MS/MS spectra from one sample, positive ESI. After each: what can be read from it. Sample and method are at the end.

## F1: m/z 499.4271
- major: 441.372 [C30H49O2+] 499.422 [precursor] 205.197 [C15H25+] 425.377 [C30H49O+] 442.379 497.369 191.179 245.234 109.100 [C8H13+] 195.137 [C12H19O2+]
- minor: 181.125 298.282 223.168 [C14H23O2+] 423.357 [C30H47O+] 168.026 407.359 [C25H47N2O2+] 270.243 [C16H32NO2+] 179.176 441.292 203.182 217.193 259.239
Interpretation: Ion formula probably C32H55N2O2+. This ion alone may not settle the call. (p = 0.65). Retention 943 s.

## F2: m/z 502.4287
- major: 177.164 [C13H21+] 425.377 [C30H49O+] 407.366 [C30H47+] 191.178 135.117 149.132 217.196 [C16H25+] 175.148 [C13H19+] 231.210 [C17H27+] 163.148 121.101 203.179 95.086 [C7H11+] 161.132 [C12H17+] 189.163 [C14H21+] 109.100 [C8H13+] 408.369 426.380 107.086 [C8H11+] 187.149 [C14H19+] 123.117 229.193 [C17H25+]
Interpretation: C32H56NO3+; most likely C32H52O3 as [M+NH4]+. No structure assigned. This scan alone may not settle the call. (p = 0.88). Retention 926 s.

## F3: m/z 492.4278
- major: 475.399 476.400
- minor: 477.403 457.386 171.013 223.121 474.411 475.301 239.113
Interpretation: Mass differences fit NH3 to 475.399. No formula scored well. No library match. Retention 964 s.

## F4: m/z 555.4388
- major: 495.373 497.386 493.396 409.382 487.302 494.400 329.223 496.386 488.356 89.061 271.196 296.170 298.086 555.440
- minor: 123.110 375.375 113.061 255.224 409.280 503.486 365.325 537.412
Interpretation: Mass differences fit C6H10O4 to 409.382, C6H12O6 to 375.375. Low-mass fragments fit 113.061 C6H9O2+, 89.061 C4H9O2+. No formula scored well. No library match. Retention 930 s.

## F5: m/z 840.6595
- major: 678.603 [C42H80NO5+] 679.607 660.594 [C42H78NO4+]
- minor: 680.611 840.657 [precursor] 661.591
Interpretation: Probably HexCer 42:3;O4, C48H89NO10, as [M+H]+. This scan alone may not settle the call. (p = 0.71). Retention 892 s.

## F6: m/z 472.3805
- major: 423.325 [C29H43O2+] 424.329 165.091 [C10H13O2+]
- minor: 217.123 [C14H17O2+] 175.075 [C11H11O2+] 425.327 205.122 [C13H17O2+] 203.181 83.089 189.093 219.143 191.107 245.155 231.135
Interpretation: Tentatively COCc1c(O)c(C)c(C)c2c1CCC(C)(CCC=C(C)CCC=C(C)CCC=C(C)C)O2 or a related isomer (C30H46O3, [M+NH4]+). (p = 0.51). Retention 917 s.
Candidates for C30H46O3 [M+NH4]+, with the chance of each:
- 0.15 COCc1c(O)c(C)c(C)c2c1CCC(C)(CCC=C(C)CCC=C(C)CCC=C(C)C)O2
- 0.85 none of these

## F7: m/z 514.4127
- major: 255.122 [C13H19O5+] 181.049 [C9H9O4+] 199.061 [C9H11O5+] 256.127
- minor: 367.245 497.382 [C29H53O6+] 311.185 182.054 109.065 [C7H9O+] 200.061 113.132 368.254 423.310 256.160
Interpretation: Ion formula probably C29H56NO6+. This scan alone may not settle the call. (p = 0.72). Retention 927 s.

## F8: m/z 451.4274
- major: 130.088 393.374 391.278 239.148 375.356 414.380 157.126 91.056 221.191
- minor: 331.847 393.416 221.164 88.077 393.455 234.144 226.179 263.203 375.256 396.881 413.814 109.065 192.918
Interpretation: Low-mass fragments fit 130.088 C6H12NO2+, 88.077 C4H10NO+. Tentative formulas, best first: C28H55N2O2+, score 0.18. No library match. Retention 921 s.

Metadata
Organism or sample type: Euphorbia platyclada
MS platform: Maxis II q-TOF
Preparation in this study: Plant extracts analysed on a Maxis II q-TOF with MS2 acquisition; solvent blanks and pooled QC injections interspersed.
This injection: material: stem
Study: Various plant parts
